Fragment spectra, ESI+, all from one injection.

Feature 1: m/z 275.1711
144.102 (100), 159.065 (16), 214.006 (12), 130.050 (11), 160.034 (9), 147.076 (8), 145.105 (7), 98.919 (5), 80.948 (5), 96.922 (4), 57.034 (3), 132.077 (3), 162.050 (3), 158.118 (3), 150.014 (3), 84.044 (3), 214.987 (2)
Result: Small ions: 147.076 C5H11N2O3+, 144.102 C7H14NO2+, 130.050 C5H8NO3+. Ranked ion formulas (unconfirmed): C11H23N4O4+ 0.16. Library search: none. RT = 0.4 min

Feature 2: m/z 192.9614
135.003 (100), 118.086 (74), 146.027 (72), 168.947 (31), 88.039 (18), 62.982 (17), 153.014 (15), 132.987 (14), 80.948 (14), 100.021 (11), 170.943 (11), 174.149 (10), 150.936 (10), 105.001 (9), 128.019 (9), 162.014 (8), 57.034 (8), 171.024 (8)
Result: No formula scored well. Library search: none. RT = 0.4 min

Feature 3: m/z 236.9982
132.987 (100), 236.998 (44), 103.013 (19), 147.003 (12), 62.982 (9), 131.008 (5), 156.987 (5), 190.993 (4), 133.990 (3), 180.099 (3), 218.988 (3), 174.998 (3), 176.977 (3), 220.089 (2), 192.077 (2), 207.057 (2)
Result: Ranked ion formulas (unconfirmed): C7H10O5PS+ 0.10. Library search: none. RT = 0.4 min

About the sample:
Organism or sample type: Baboon
Acquired on: Q Exactive
Study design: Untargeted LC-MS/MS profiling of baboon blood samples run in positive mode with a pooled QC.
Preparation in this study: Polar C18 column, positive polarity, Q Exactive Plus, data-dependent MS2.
Material: blood
Method: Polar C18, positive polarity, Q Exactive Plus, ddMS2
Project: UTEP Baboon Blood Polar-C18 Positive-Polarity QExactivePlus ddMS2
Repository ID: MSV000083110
